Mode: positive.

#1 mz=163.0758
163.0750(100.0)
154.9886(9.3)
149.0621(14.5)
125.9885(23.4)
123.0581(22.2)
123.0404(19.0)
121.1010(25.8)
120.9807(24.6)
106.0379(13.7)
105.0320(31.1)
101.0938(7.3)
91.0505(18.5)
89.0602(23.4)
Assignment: Likely formula C10H10O2 ([M+H]+, ion C10H11O2+). Retention time: 370 s.

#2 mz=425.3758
425.3704(18.6) C25H49N2O3+ (precursor)
423.2630(4.7)
413.1527(5.4)
409.2827(5.9)
342.2221(5.5)
324.3196(9.1)
323.3150(23.4)
322.3118(100.0) C21H40NO+
307.2218(4.9)
243.9322(5.4)
163.0348(5.0)
136.0234(6.1)
123.1132(4.9)
97.0651(5.3) C6H9O+
Assignment: Likely formula C25H48N2O3 ([M+H]+, ion C25H49N2O3+). A better scan would help confirm this. Confidence 0.76. Retention time: 371 s.
Chance of each structure: CCCCCCCCC=CCCCCCCCC(=O)NCCC[N+](C)(C)CC(=O)[O-] as [M+H]+ (0.14); CCCCCCCCC=CCCCCCCCC(=O)NCCC[N+](C)(C)CC(=O)O as [M]+ (0.06); not listed (0.80)

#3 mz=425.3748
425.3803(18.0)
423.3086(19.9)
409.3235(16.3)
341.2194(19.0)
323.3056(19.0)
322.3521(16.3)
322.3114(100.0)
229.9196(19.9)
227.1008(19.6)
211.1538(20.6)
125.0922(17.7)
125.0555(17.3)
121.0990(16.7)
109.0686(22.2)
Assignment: Ion formula probably C25H49N2O3+. A better scan would help confirm this. Much of the strong signal is not assigned to this ion. Retention time: 372 s.

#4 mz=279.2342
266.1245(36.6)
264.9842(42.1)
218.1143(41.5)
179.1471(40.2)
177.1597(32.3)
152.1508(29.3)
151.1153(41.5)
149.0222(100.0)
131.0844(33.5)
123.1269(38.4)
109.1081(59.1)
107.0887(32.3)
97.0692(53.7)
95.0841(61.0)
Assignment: Ion formula probably C18H31O2+. A better scan would help confirm this. Much of the strong signal is not assigned to this ion. Retention time: 372 s.

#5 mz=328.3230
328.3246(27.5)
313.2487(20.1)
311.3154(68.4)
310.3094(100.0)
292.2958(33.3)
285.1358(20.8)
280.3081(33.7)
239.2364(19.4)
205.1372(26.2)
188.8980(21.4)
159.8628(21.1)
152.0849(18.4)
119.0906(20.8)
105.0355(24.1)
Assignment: Ion formula probably C20H42NO2+. Much of the strong signal is not assigned to this ion. Retention time: 377 s.

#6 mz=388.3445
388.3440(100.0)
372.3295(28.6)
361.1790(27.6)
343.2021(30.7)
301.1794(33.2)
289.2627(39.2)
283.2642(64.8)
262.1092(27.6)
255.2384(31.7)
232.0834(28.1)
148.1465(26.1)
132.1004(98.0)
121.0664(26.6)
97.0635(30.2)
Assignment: Ion formula probably C22H46NO4+. A better scan would help confirm this. Retention time: 377 s.

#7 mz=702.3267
699.4473(2.8)
511.2853(2.6)
365.1386(22.8) C22H21O5+
361.2250(2.5)
361.1800(2.5)
360.1824(8.2) C20H26NO5+
344.1635(8.1) C23H22NO2+
343.1549(27.4) C20H23O5+
330.1877(2.2)
165.0768(3.5)
164.0803(12.4)
163.0756(100.0) C10H11O2+
162.8478(2.5)
105.0338(8.9) C7H5O+
Assignment: Tentatively Di(propylene glycol) dibenzoate, CC(COCC(C)OC(=O)c1ccccc1)OC(=O)c1ccccc1 or a related isomer (C20H22O5, [2M+NH4]+). This ion alone may not settle the call. Confidence 0.51. Retention time: 377 s.

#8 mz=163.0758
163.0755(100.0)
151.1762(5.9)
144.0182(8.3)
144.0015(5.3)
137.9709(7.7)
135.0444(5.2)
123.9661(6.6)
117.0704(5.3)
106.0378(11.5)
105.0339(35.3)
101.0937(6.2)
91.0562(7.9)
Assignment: Likely formula C10H10O2 ([M+H]+, ion C10H11O2+). Retention time: 380 s.

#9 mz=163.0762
163.0764(100.0) C10H11O2+ (precursor)
135.0975(5.9)
106.0387(8.7)
105.8905(1.9)
105.1044(1.0)
105.0327(44.7) C7H5O+
104.9353(4.9)
93.1011(1.1)
86.1206(3.4)
84.9824(5.3)
84.9593(4.8)
77.0367(4.0)
Assignment: Likely formula C10H10O2 ([M+H]+, ion C10H11O2+). A better scan would help confirm this. Confidence 0.85. Retention time: 381 s.
Chance of each structure for C10H10O2 [M+H]+: Benzoylacetone, CC(=O)CC(=O)c1ccccc1 (0.35); Allyl benzoate, C=CCOC(=O)c1ccccc1 (0.15); 1-(7-methoxycyclohepta-1,3,4,6-tetraen-1-yl)ethanone, COC1=CC=C=CC=C1C(C)=O (0.09); not listed (0.41)

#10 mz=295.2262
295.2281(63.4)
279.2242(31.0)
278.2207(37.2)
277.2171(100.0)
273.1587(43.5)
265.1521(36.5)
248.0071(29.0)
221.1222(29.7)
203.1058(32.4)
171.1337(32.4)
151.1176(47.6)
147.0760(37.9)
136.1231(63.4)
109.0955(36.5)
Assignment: Ion formula probably C18H31O3+. Much of the strong signal is not assigned to this ion. Retention time: 381 s.

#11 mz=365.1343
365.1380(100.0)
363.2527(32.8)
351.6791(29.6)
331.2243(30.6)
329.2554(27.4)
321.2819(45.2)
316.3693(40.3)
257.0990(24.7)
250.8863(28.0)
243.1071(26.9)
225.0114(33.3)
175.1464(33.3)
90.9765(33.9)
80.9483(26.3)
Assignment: Ion formula probably C20H22NaO5+. This ion alone may not settle the call. Much of the strong signal is not assigned to this ion. Retention time: 384 s.

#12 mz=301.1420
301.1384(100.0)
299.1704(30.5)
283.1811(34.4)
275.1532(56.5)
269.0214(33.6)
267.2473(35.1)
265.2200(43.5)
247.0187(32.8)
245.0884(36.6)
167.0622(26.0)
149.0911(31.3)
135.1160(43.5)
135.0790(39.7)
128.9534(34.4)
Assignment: Ion formula probably C16H22NaO4+. A better scan would help confirm this. Much of the strong signal is not assigned to this ion. Retention time: 390 s.

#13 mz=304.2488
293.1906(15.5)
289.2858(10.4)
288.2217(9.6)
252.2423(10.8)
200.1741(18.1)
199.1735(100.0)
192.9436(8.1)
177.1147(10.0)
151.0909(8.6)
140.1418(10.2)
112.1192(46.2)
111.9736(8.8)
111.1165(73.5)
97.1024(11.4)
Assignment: Ion formula probably C16H34NO4+. Much of the strong signal is not assigned to this ion. Retention time: 391 s.

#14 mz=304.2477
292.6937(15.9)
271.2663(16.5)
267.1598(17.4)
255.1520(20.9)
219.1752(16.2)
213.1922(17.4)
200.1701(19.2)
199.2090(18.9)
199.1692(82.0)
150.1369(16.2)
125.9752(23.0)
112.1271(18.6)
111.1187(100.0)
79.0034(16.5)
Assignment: Ion formula probably C16H34NO4+. Much of the strong signal is not assigned to this ion. Retention time: 394 s.

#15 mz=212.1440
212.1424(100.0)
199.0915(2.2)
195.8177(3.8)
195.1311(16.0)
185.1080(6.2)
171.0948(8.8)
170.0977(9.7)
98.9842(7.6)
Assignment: Composition C15H18N+; not identified further. A better scan would help confirm this. Retention time: 394 s.

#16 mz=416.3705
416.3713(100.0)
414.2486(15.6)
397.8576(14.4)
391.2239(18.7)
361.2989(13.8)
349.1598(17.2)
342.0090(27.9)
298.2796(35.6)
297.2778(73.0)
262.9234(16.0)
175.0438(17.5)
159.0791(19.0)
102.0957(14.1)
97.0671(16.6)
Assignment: Ion formula probably C24H50NO4+. A better scan would help confirm this. Much of the strong signal is not assigned to this ion. Retention time: 394 s.

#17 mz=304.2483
289.2751(14.2)
289.2346(17.3)
287.2246(13.0)
286.2940(13.9)
257.0223(14.9)
247.0842(13.0)
227.2023(15.2) C14H27O2+
199.1690(100.0) C12H23O2+
193.1864(15.8)
113.0625(31.3)
112.1230(15.2)
111.1162(70.0) C8H15+
91.0542(13.9) C7H7+
80.9447(17.0)
Assignment: Ion formula probably C16H34NO4+. Confidence 0.71. Retention time: 395 s.

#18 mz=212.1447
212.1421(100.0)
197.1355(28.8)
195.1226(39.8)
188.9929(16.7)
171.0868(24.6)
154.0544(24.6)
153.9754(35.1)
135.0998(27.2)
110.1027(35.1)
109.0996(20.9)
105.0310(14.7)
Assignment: Ion formula probably C15H18N+. A better scan would help confirm this. Much of the strong signal is not assigned to this ion. Retention time: 396 s.

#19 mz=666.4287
666.4349(100.0)
664.4327(31.6)
663.9395(27.8)
463.3076(32.9)
457.2157(25.6) C19H38O10P+
379.7335(35.0)
370.2254(30.8)
331.2169(28.2)
243.1225(24.8) C12H19O5+
202.1549(26.1)
185.0732(38.0)
184.1138(41.5)
184.0731(62.8) C5H15NO4P+
167.1060(24.8) C10H15O2+
Assignment: Ion formula probably C33H65NO10P+. A better scan would help confirm this. Confidence 0.65. Retention time: 400 s.

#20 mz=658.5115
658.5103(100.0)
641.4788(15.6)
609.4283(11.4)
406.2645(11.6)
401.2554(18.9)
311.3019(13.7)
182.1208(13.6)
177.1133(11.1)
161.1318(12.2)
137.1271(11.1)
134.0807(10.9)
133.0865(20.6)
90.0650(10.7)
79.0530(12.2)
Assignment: Ion formula probably C33H72NO11+. Retention time: 404 s.

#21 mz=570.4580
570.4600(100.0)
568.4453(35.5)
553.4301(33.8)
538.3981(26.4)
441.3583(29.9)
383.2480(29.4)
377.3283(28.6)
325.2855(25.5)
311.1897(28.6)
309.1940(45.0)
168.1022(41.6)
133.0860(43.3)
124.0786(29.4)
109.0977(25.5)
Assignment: Ion formula probably C29H64NO9+. The call may need more than this one scan. Retention time: 404 s.

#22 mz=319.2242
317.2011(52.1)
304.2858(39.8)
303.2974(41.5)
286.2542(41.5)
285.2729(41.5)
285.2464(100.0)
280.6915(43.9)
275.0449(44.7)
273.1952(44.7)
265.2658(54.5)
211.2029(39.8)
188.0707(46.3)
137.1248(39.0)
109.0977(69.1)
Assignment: Composition C18H32NaO3+; not identified further. This ion alone may not settle the call. Much of the strong signal is not assigned to this ion. Retention time: 404 s.

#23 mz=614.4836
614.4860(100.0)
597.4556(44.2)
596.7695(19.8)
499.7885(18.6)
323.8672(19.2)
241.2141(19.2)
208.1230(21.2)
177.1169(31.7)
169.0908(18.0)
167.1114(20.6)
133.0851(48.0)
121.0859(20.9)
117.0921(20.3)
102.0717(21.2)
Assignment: Composition C31H68NO10+; not identified further. A better scan would help confirm this. Much of the strong signal is not assigned to this ion. Retention time: 404 s.

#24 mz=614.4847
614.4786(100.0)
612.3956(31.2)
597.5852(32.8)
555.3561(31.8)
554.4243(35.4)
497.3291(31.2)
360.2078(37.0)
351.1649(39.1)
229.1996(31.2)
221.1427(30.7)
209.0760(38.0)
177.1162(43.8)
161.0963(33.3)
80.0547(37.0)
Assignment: Composition C31H68NO10+; not identified further. A better scan would help confirm this. Much of the strong signal is not assigned to this ion. Retention time: 405 s.

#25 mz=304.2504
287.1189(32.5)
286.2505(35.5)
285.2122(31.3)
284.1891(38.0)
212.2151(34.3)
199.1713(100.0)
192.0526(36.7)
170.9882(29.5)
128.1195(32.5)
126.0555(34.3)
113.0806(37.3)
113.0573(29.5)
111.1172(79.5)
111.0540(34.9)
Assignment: Ion formula probably C16H34NO4+. A better scan would help confirm this. Much of the strong signal is not assigned to this ion. Retention time: 407 s.

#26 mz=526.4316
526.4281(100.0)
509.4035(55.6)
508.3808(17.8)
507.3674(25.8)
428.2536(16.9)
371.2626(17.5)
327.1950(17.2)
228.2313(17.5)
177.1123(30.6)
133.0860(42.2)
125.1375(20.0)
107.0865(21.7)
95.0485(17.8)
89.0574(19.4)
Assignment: Ion formula probably C27H60NO8+. A better scan would help confirm this. Retention time: 408 s.

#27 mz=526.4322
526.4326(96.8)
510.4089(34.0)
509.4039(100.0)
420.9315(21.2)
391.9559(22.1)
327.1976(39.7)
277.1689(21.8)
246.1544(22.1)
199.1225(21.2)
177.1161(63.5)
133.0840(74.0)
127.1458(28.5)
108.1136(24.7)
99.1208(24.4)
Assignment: Ion formula probably C27H60NO8+. A better scan would help confirm this. Retention time: 409 s.

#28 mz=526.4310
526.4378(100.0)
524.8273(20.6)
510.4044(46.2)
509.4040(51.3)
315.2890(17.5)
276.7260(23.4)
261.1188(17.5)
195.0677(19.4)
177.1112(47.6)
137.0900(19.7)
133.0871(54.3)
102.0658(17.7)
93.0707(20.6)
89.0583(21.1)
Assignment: Mass differences fit NH3 to 509.4040. By mass alone: 93.0707 C7H9+, 89.0583 C4H9O2+. Often a marker: 89.0583 (polyethylene glycol unit); isomers are possible. No formula scored well. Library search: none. Retention time: 411 s.

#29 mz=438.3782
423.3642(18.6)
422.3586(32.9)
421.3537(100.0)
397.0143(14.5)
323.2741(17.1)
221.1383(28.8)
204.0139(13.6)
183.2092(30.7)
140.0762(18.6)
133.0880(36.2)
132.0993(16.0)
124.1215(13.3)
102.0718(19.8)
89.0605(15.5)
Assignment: Composition C23H52NO6+; not identified further. A better scan would help confirm this. Retention time: 411 s.

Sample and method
Source: Homo sapiens
Mass spectrometer: maXis
Run details: time: week 3.5; clinical group: healthy; material: skin swab, Foot; method: C18 positive ESI, maXis Q-TOF; treatment: no beauty products
Data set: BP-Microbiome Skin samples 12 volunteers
